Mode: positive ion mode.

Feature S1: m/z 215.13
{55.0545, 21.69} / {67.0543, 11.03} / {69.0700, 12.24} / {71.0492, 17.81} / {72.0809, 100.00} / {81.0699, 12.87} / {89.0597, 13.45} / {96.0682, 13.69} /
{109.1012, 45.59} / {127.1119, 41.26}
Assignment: Low-mass fragments fit 109.1012 C8H13+, 81.0699 C6H9+, 72.0809 C4H10N+, 69.0700 C5H9+, 67.0543 C5H7+, 55.0545 C4H7+. tR 18.5 min.

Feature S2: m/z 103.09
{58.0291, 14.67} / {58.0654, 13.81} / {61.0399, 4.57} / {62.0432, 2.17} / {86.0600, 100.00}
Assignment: No confident match or formula. tR 18.5 min.

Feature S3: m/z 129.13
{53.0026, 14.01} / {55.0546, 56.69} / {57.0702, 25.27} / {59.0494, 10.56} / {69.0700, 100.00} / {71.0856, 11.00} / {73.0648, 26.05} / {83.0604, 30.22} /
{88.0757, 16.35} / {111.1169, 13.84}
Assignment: Unknown. tR 18.5 min.

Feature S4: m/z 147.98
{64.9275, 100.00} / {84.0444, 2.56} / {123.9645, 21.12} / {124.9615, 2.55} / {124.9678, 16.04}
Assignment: Reads as inorganic or metal-containing ion. tR 18.5 min.

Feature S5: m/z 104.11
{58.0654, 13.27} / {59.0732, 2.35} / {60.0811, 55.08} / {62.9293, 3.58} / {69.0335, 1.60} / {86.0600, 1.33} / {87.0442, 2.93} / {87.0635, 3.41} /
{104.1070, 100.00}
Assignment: Not annotated. tR 18.5 min.

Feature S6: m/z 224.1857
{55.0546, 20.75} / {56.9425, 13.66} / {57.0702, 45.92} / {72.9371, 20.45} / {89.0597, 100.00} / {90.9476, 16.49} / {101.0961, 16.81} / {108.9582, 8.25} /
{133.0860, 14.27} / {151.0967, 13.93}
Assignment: Low-mass fragments fit 151.0967 C6H15O4+. tR 18.6 min.

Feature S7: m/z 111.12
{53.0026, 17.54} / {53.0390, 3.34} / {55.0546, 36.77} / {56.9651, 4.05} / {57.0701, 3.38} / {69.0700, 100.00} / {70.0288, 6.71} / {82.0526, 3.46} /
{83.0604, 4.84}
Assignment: Not annotated. tR 18.6 min.

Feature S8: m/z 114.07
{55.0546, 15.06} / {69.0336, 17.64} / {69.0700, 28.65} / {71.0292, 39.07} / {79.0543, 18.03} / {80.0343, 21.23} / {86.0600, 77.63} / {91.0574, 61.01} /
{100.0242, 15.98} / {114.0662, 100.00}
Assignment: Unassigned. tR 18.6 min.

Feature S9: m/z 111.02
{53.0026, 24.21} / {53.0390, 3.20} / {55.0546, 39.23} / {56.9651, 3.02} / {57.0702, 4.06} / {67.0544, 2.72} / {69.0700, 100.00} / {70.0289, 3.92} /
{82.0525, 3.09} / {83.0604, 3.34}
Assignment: No annotation. tR 18.6 min.

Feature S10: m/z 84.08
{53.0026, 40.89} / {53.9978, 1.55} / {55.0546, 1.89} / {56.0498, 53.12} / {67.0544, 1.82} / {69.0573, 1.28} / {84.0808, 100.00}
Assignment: Low-mass fragments fit 56.0498 C3H6N+. tR 18.6 min.

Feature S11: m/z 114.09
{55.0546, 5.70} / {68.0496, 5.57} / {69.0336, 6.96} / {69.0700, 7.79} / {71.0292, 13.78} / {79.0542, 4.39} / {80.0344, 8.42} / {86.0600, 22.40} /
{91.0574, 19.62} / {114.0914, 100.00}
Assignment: Low-mass fragments fit 86.0600 C4H8NO+, 69.0700 C5H9+, 69.0336 C4H5O+, 68.0496 C4H6N+, 55.0546 C4H7+. tR 18.6 min.

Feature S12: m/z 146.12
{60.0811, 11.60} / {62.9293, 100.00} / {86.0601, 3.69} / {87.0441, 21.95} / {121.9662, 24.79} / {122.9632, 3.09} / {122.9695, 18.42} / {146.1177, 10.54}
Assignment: Not annotated. tR 18.6 min.

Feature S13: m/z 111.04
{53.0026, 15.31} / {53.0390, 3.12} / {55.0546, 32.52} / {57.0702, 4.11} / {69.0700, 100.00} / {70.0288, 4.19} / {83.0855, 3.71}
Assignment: No annotation. tR 18.6 min.

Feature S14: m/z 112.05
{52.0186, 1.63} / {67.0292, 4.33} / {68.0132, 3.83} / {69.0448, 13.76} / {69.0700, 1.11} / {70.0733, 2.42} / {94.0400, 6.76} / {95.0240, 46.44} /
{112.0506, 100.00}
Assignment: Low-mass fragments fit 95.0240 C4H3N2O+, 94.0400 C4H4N3+, 69.0448 C3H5N2+, 68.0132 C3H2NO+, 67.0292 C3H3N2+. tR 18.6 min.

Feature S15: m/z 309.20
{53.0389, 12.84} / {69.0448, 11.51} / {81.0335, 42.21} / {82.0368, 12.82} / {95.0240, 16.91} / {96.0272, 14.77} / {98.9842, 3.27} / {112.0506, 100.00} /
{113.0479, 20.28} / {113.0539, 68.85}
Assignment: Low-mass fragments fit 112.0506 C4H6N3O+, 95.0240 C4H3N2O+, 81.0335 C5H5O+, 69.0448 C3H5N2+, 53.0389 C4H5+. tR 18.7 min.

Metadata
MS platform: Q Exactive
Material: metabolite standard mixture 2 (amino acids, organic acids, sugars, lactones, carnitine, choline)
Method: MS/MS fragmentation, positive mode
Run type: standard
Study: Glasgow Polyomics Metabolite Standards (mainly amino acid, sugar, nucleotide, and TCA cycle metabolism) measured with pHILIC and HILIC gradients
